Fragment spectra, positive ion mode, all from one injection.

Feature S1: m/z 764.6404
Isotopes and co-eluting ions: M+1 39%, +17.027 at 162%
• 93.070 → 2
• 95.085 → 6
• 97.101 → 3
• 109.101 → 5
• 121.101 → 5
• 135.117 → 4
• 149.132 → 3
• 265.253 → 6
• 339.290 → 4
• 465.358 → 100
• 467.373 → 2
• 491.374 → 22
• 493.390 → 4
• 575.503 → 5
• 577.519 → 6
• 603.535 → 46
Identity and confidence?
Tentative composition C46H86NO7+. tR 554 s. Energy setting: 35.
Fragment ions: 603.535 = C39H71O4+ | 577.519 = C37H69O4+ | 575.503 = C37H67O4+ | 491.374 = C30H51O5+ | 465.358 = C28H49O5+ | 339.290 = C21H39O3+ | 265.253 = C18H33O+ | 135.117 = C10H15+ | 109.101 = C8H13+ | 95.085 = C7H11+

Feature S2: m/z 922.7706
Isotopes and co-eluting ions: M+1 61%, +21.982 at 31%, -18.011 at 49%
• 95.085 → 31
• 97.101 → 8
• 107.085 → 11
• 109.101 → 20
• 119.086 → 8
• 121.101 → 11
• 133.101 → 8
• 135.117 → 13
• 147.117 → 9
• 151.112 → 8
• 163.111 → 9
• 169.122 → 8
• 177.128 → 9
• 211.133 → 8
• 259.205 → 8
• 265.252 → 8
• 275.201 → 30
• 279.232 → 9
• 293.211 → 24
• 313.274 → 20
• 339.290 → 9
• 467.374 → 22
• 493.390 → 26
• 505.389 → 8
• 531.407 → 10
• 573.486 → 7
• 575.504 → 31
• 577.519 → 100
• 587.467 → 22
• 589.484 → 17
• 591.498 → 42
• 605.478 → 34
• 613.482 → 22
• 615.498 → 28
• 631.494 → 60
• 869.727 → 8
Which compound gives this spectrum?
Tentative composition C55H104NO9+. tR 552 s. Energy setting: 35.
Fragment ions: 869.727 = C55H97O7+ (2 H2O + NH3 lost) | 605.478 = C37H65O6+ | 591.498 = C37H67O5+ | 589.484 = C37H65O5+ | 577.519 = C37H69O4+ | 575.504 = C37H67O4+ | 573.486 = C37H65O4+ | 505.389 = C31H53O5+ | 493.390 = C30H53O5+ | 467.374 = C28H51O5+ | 339.290 = C21H39O3+ | 313.274 = C19H37O3+ | 293.211 = C18H29O3+ | 279.232 = C18H31O2+ | 275.201 = C18H27O2+ | 265.252 = C18H33O+ | 259.205 = C18H27O+ | 211.133 = C12H19O3+ | 177.128 = C12H17O+ | 169.122 = C10H17O2+ | 163.111 = C11H15O+ | 151.112 = C10H15O+ | 147.117 = C11H15+ | 135.117 = C10H15+ | 119.086 = C9H11+ | 109.101 = C8H13+ | 107.085 = C8H11+ | 97.101 = C7H13+ | 95.085 = C7H11+

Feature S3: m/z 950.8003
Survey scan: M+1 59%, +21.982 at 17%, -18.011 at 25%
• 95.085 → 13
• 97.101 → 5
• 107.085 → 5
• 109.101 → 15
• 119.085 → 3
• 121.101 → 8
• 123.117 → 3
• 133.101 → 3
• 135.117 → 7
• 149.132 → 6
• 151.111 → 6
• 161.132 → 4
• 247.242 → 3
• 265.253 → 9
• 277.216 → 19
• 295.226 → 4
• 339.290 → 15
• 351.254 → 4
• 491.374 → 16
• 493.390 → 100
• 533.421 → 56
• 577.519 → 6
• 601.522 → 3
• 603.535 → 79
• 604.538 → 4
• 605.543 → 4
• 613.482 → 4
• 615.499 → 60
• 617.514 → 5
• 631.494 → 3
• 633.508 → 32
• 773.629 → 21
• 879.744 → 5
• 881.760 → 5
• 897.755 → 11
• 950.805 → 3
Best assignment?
Tentative composition C57H108NO9+. tR 553 s. Energy setting: 35.
Fragment ions: 950.805 = C57H108NO9+ (precursor) | 897.755 = C57H101O7+ (2 H2O + NH3 lost) | 879.744 = C57H99O6+ (H9NO3 lost) | 633.508 = C39H69O6+ | 617.514 = C39H69O5+ | 603.535 = C39H71O4+ | 577.519 = C37H69O4+ | 533.421 = C33H57O5+ | 493.390 = C30H53O5+ | 491.374 = C30H51O5+ | 339.290 = C21H39O3+ | 295.226 = C18H31O3+ | 277.216 = C18H29O2+ | 265.253 = C18H33O+ | 161.132 = C12H17+ | 151.111 = C10H15O+ | 149.132 = C11H17+ | 135.117 = C10H15+ | 109.101 = C8H13+ | 107.085 = C8H11+ | 97.101 = C7H13+ | 95.085 = C7H11+

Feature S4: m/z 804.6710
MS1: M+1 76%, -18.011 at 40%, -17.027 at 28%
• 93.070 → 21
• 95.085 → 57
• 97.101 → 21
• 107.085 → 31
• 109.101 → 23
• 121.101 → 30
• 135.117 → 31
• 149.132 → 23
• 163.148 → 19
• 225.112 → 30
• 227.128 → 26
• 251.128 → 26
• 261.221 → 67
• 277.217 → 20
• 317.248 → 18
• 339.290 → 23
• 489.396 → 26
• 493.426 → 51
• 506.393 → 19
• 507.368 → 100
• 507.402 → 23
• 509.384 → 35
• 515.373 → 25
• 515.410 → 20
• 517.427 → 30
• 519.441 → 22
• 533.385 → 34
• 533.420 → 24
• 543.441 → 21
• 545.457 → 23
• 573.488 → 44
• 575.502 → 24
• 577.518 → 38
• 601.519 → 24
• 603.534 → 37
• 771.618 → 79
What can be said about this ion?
Tentative composition C49H90NO7+. tR 552 s. Energy setting: 35.
Fragment ions: 603.534 = C39H71O4+ | 601.519 = C39H69O4+ | 577.518 = C37H69O4+ | 575.502 = C37H67O4+ | 573.488 = C37H65O4+ | 545.457 = C35H61O4+ | 543.441 = C35H59O4+ | 533.420 = C33H57O5+ | 533.385 = C32H53O6+ | 519.441 = C33H59O4+ | 517.427 = C33H57O4+ | 515.410 = C33H55O4+ | 509.384 = C30H53O6+ | 507.402 = C31H55O5+ | 507.368 = C30H51O6+ | 493.426 = C31H57O4+ | 489.396 = C31H53O4+ | 339.290 = C21H39O3+ | 317.248 = C21H33O2+ | 277.217 = C18H29O2+ | 261.221 = C18H29O+ | 251.128 = C14H19O4+ | 227.128 = C12H19O4+ | 225.112 = C12H17O4+ | 163.148 = C12H19+ | 149.132 = C11H17+ | 135.117 = C10H15+ | 109.101 = C8H13+ | 107.085 = C8H11+ | 97.101 = C7H13+ | 95.085 = C7H11+ | 93.070 = C7H9+

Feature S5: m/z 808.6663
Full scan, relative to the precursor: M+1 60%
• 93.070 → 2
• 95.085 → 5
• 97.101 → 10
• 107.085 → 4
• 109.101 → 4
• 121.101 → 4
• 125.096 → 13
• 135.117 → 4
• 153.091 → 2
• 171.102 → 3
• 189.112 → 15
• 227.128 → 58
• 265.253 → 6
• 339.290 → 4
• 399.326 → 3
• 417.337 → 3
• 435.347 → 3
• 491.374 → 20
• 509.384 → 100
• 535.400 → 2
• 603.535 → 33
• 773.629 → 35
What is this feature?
Tentative composition C48H90NO8+. tR 551 s. Energy setting: 35.
Fragment ions: 773.629 = C48H85O7+ (H2O + NH3 lost) | 603.535 = C39H71O4+ | 509.384 = C30H53O6+ | 491.374 = C30H51O5+ | 339.290 = C21H39O3+ | 265.253 = C18H33O+ | 227.128 = C12H19O4+ | 189.112 = C9H17O4+ | 125.096 = C8H13O+ | 107.085 = C8H11+ | 97.101 = C7H13+ | 95.085 = C7H11+

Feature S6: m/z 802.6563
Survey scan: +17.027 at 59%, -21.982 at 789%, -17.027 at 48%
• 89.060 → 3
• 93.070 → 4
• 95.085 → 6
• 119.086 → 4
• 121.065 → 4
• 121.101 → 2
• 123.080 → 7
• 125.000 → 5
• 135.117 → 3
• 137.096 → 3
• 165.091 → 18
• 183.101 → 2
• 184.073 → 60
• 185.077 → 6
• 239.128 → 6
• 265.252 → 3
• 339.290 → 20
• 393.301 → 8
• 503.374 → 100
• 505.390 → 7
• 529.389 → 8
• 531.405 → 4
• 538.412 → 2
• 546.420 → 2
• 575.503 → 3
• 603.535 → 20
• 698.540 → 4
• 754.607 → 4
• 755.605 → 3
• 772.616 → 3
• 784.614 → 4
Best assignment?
By mass alone: 123.080 C8H11O+, 95.085 C7H11+. tR 551 s. Energy setting: 35.

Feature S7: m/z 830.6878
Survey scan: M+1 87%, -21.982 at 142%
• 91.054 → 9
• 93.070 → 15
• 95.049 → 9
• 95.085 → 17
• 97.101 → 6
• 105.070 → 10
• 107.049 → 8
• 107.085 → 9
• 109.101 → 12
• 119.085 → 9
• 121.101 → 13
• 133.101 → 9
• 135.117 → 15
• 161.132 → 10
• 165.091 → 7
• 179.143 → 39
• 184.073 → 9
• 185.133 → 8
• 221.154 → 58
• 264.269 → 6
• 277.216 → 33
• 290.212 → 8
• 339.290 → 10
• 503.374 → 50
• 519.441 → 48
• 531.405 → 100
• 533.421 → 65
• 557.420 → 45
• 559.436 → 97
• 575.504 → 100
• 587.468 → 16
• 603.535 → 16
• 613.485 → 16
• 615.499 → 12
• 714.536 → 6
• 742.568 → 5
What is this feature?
Likely formula C51H88O7 ([M+NH4]+, ion C51H92NO7+). tR 555 s. Energy setting: 35.
Fragment ions: 615.499 = C39H67O5+ | 613.485 = C39H65O5+ | 603.535 = C39H71O4+ | 587.468 = C37H63O5+ | 575.504 = C37H67O4+ | 559.436 = C35H59O5+ | 557.420 = C35H57O5+ | 533.421 = C33H57O5+ | 531.405 = C33H55O5+ | 519.441 = C33H59O4+ | 503.374 = C31H51O5+ | 339.290 = C21H39O3+ | 290.212 = C18H28NO2+ | 277.216 = C18H29O2+ | 264.269 = C18H34N+ | 221.154 = C14H21O2+ | 185.133 = C14H17+ | 179.143 = C12H19O+ | 165.091 = C10H13O2+ | 161.132 = C12H17+ | 135.117 = C10H15+ | 119.085 = C9H11+ | 109.101 = C8H13+ | 107.085 = C8H11+ | 107.049 = C7H7O+ | 105.070 = C8H9+ | 97.101 = C7H13+ | 95.085 = C7H11+ | 95.049 = C6H7O+ | 93.070 = C7H9+ | 91.054 = C7H7+

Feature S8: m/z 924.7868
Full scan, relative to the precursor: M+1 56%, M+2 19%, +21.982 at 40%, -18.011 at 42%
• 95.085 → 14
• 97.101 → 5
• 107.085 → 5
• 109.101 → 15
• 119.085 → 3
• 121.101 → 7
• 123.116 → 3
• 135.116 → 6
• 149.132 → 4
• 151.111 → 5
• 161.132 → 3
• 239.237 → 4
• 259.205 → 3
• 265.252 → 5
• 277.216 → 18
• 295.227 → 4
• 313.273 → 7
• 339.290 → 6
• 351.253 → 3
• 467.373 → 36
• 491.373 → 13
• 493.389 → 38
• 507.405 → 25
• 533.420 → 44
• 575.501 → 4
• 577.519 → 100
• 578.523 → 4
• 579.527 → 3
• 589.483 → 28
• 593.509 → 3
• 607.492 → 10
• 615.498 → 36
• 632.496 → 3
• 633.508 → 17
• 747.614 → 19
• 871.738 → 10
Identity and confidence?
Tentative composition C55H106NO9+. tR 554 s. Energy setting: 35.
Fragment ions: 871.738 = C55H99O7+ (2 H2O + NH3 lost) | 607.492 = C37H67O6+ | 577.519 = C37H69O4+ | 507.405 = C31H55O5+ | 493.389 = C30H53O5+ | 491.373 = C30H51O5+ | 467.373 = C28H51O5+ | 339.290 = C21H39O3+ | 313.273 = C19H37O3+ | 295.227 = C18H31O3+ | 277.216 = C18H29O2+ | 265.252 = C18H33O+ | 151.111 = C10H15O+ | 149.132 = C11H17+ | 135.116 = C10H15+ | 109.101 = C8H13+ | 107.085 = C8H11+ | 97.101 = C7H13+ | 95.085 = C7H11+

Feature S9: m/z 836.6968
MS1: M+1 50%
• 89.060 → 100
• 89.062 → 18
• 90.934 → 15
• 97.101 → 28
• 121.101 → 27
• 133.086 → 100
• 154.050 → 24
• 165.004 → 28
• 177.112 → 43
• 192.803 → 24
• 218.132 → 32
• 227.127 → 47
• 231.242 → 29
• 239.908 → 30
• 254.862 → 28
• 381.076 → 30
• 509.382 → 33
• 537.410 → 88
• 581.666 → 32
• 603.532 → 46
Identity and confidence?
Tentative composition C50H94NO8+. This scan alone may not settle the call. tR 554 s. Energy setting: 35.
Fragment ions: 603.532 = C39H71O4+ | 509.382 = C30H53O6+ | 227.127 = C12H19O4+ | 154.050 = C7H8NO3+ | 97.101 = C7H13+

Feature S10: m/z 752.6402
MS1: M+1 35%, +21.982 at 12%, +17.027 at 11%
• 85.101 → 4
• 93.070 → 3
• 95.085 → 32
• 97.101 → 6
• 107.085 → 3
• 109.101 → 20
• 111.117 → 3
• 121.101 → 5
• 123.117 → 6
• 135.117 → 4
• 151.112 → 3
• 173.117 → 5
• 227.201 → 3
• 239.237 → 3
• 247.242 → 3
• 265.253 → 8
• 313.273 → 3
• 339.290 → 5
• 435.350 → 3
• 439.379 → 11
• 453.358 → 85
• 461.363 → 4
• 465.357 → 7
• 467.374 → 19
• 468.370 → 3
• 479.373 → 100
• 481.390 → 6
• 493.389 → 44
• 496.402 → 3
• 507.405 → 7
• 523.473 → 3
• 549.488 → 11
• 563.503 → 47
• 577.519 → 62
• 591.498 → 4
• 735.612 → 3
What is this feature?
Tentative composition C45H86NO7+. tR 553 s. Energy setting: 35.
Fragment ions: 577.519 = C37H69O4+ | 563.503 = C36H67O4+ | 549.488 = C35H65O4+ | 507.405 = C31H55O5+ | 493.389 = C30H53O5+ | 481.390 = C29H53O5+ | 479.373 = C29H51O5+ | 467.374 = C28H51O5+ | 465.357 = C28H49O5+ | 453.358 = C27H49O5+ | 439.379 = C27H51O4+ | 339.290 = C21H39O3+ | 265.253 = C18H33O+ | 173.117 = C9H17O3+ | 123.117 = C9H15+ | 109.101 = C8H13+ | 97.101 = C7H13+ | 95.085 = C7H11+

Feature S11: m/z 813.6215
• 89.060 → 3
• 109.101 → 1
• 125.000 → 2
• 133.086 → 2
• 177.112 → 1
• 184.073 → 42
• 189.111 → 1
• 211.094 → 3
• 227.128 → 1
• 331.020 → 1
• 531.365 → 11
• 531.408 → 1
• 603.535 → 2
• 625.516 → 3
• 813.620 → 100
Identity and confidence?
By mass alone: 89.060 C4H9O2+. The spectrum may be mixed. tR 553 s. Energy setting: 35.

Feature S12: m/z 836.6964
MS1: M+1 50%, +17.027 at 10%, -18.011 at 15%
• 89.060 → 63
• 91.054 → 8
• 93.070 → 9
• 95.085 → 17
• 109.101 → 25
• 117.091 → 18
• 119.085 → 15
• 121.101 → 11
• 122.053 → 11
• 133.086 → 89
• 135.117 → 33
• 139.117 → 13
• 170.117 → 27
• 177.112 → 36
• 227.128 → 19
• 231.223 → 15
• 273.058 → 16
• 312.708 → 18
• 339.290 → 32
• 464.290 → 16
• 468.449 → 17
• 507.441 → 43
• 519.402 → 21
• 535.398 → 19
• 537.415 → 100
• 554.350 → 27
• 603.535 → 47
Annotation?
Tentative composition C50H94NO8+. Class: Glycerolipids. This scan alone may not settle the call. tR 551 s. Energy setting: 35.
Fragment ions: 603.535 = C39H71O4+ | 537.415 = C32H57O6+ | 535.398 = C32H55O6+ | 519.402 = C32H55O5+ | 507.441 = C32H59O4+ | 339.290 = C21H39O3+ | 227.128 = C12H19O4+ | 170.117 = C9H16NO2+ | 135.117 = C10H15+ | 119.085 = C9H11+ | 117.091 = C6H13O2+ | 109.101 = C8H13+ | 95.085 = C7H11+ | 93.070 = C7H9+ | 91.054 = C7H7+

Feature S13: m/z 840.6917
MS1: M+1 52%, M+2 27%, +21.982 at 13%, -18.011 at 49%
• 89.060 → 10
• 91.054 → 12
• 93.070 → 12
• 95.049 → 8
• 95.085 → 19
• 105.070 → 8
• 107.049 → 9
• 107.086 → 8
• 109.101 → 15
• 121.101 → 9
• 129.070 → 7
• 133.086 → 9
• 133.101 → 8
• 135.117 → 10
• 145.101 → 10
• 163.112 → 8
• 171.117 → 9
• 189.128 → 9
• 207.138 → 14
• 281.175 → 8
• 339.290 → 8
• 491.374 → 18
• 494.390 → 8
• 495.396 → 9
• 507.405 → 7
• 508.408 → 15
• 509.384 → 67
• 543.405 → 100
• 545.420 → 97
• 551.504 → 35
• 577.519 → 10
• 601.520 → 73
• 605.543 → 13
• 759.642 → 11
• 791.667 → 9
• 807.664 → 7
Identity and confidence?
By mass alone: 171.117 C13H15+, 163.112 C11H15O+, 145.101 C11H13+, 135.117 C10H15+, 129.070 C10H9+, 109.101 C8H13+, 107.086 C8H11+, 105.070 C8H9+, 95.085 C7H11+, 93.070 C7H9+, 91.054 C7H7+, 89.060 C4H9O2+. tR 553 s. Energy setting: 35.

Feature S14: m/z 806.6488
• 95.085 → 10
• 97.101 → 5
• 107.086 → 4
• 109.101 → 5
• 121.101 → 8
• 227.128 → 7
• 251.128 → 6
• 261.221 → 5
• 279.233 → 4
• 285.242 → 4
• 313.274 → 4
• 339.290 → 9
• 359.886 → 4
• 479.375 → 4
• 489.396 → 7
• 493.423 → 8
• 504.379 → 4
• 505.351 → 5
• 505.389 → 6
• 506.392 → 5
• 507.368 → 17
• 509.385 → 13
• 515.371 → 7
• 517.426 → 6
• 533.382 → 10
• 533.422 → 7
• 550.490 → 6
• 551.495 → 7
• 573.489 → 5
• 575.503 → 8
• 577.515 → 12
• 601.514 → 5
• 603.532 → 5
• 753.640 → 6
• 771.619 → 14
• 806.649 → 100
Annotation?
Ion formula C46H89NNaO8+; adduct and structure open. Class: Sphingolipids. Another ion of the same compound would help confirm this. The spectrum may be mixed. tR 555 s. Energy setting: 35.
Fragment ions: 806.649 = C46H89NNaO8+ (precursor) | 601.514 = C37H70NaO4+ | 577.515 = C35H70NaO4+ | 533.382 = C30H54NaO6+ | 509.385 = C30H53O6+ | 505.351 = C28H50NaO6+ | 479.375 = C29H51O5+ | 339.290 = C21H39O3+ | 313.274 = C19H37O3+ | 285.242 = C17H33O3+ | 279.233 = C18H31O2+ | 261.221 = C18H29O+ | 251.128 = C14H19O4+ | 227.128 = C12H19O4+ | 109.101 = C8H13+ | 107.086 = C8H11+ | 97.101 = C7H13+ | 95.085 = C7H11+

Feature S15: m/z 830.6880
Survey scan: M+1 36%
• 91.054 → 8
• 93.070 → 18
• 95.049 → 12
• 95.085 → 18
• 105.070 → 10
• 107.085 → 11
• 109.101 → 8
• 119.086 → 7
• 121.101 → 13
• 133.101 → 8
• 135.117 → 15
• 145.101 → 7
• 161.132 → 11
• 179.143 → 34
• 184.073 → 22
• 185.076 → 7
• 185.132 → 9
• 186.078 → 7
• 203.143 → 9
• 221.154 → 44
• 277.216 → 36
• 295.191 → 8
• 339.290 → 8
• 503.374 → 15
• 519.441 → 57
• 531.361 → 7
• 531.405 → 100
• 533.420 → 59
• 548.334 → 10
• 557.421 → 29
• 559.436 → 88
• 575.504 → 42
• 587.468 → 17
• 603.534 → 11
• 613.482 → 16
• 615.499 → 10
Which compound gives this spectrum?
Likely formula C51H88O7 ([M+NH4]+, ion C51H92NO7+). Class: Glycerolipids. tR 551 s. Energy setting: 35.
Fragment ions: 615.499 = C39H67O5+ | 613.482 = C39H65O5+ | 603.534 = C39H71O4+ | 587.468 = C37H63O5+ | 575.504 = C37H67O4+ | 559.436 = C35H59O5+ | 557.421 = C35H57O5+ | 533.420 = C33H57O5+ | 531.405 = C33H55O5+ | 519.441 = C33H59O4+ | 503.374 = C31H51O5+ | 339.290 = C21H39O3+ | 295.191 = C17H27O4+ | 277.216 = C18H29O2+ | 221.154 = C14H21O2+ | 203.143 = C14H19O+ | 185.132 = C14H17+ | 184.073 = C9H12O4+• | 179.143 = C12H19O+ | 161.132 = C12H17+ | 145.101 = C11H13+ | 135.117 = C10H15+ | 119.086 = C9H11+ | 109.101 = C8H13+ | 107.085 = C8H11+ | 105.070 = C8H9+ | 95.085 = C7H11+ | 95.049 = C6H7O+ | 93.070 = C7H9+ | 91.054 = C7H7+

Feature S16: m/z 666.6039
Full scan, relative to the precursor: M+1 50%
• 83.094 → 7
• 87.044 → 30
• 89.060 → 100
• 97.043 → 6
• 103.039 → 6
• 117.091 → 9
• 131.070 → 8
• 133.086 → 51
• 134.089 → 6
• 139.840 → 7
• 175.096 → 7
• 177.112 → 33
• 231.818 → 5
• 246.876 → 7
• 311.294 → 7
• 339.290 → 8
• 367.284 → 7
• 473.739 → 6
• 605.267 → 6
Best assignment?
Likely formula C41H76O5 ([M+NH4]+, ion C41H80NO5+). Class: Glycerolipids. This scan alone may not settle the call. tR 552 s. Energy setting: 35.
Fragment ions: 367.284 = C22H39O4+ | 339.290 = C21H39O3+ | 311.294 = C20H39O2+ | 175.096 = C8H15O4+ | 131.070 = C6H11O3+ | 117.091 = C6H13O2+ | 103.039 = C4H7O3+ | 87.044 = C4H7O2+

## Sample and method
Source: Homo sapiens
MS platform: Obitrap ID-X Tribrid
Clinical group: deceased body donor
Decomposition stage: Fresh
Material: tibial bone
Method: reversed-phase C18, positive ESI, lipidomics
Time: 2-10 days (fresh, pre-placement)
Data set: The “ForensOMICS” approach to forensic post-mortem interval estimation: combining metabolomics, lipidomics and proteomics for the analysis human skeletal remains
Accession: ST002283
